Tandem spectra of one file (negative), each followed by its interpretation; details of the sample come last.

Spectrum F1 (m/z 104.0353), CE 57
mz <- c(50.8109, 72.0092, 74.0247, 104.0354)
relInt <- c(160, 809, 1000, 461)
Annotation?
Likely SERINE, NC(CO)C(=O)O (C3H7NO3, [M-H]-). Likely class: Carboxylic acids and derivatives. Estimated probability 0.89. RT 528 s.
Candidates for C3H7NO3 [M-H]-, with the chance of each: SERINE, NC(CO)C(=O)O 89%; not listed 11%
Annotated peaks: m/z 72.0092 C2H2NO2- (loss of CH4O); m/z 74.0247 C2H4NO2- glycinate; m/z 104.0354 C3H6NO3- precursor

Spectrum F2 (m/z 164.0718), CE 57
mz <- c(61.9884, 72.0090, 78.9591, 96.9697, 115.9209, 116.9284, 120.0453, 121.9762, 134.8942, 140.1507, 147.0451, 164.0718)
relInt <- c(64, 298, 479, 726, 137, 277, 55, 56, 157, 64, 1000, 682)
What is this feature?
Likely Phenylalanine, NC(Cc1ccccc1)C(=O)O or a close isomer (C9H11NO2, [M-H]-). RT 547 s.

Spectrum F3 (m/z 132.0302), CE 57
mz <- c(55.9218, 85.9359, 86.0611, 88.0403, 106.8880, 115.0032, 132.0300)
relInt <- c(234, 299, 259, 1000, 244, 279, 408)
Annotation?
[M-H]- of C4H7NO4; best candidate, uncertain: Aspartic acid, NC(CC(=O)O)C(=O)O. Likely class: Carboxylic acids and derivatives. Estimated probability 0.61. RT 550 s.
Candidates for C4H7NO4 [M-H]-, with the chance of each: Aspartic acid, NC(CC(=O)O)C(=O)O 61%; not listed 39%
Annotated peaks: m/z 88.0403 C3H6NO2- (loss of CO2); m/z 115.0032 C4H3O4- (loss of NH3); m/z 132.0300 C4H6NO4- precursor

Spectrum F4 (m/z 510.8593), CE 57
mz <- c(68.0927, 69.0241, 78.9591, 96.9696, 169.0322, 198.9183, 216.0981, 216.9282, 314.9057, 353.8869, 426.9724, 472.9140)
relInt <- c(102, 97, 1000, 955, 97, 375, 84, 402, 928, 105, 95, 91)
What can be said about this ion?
Reads as inorganic or metal-containing ion. Estimated probability 0.80. RT 561 s.

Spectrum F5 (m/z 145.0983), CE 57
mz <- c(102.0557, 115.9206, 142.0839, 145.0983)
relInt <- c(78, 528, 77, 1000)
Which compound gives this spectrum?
Best ion formula, uncertain: C6H13N2O2-. The spectrum may be mixed. RT 574 s.

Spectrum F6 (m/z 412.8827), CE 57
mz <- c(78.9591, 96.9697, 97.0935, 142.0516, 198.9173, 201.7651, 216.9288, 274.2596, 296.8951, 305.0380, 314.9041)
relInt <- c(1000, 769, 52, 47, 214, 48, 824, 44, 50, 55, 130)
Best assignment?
Reads as inorganic or metal-containing ion. Estimated probability 0.80. RT 589 s.

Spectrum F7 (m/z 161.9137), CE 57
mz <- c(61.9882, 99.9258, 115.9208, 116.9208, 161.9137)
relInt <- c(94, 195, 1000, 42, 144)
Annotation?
Reads as inorganic or metal-containing ion. Estimated probability 0.80. RT 603 s.

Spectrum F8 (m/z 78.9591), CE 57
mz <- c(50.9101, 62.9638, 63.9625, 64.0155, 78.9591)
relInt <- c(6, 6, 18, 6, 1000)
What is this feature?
Reads as inorganic or metal-containing ion. Estimated probability 0.65. RT 630 s.

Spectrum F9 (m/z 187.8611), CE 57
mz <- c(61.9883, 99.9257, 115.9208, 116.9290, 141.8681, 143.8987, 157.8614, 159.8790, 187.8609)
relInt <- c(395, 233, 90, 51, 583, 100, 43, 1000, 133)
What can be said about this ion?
Reads as inorganic or metal-containing ion. Estimated probability 0.80. RT 721 s.

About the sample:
Organism listed for the study: Eggerthella lenta
MS platform: Thermo Q Exactive HF hybrid Orbitrap
Sample: sample: R_2243_TP4i_2; arg group: R; time point: TP4
Data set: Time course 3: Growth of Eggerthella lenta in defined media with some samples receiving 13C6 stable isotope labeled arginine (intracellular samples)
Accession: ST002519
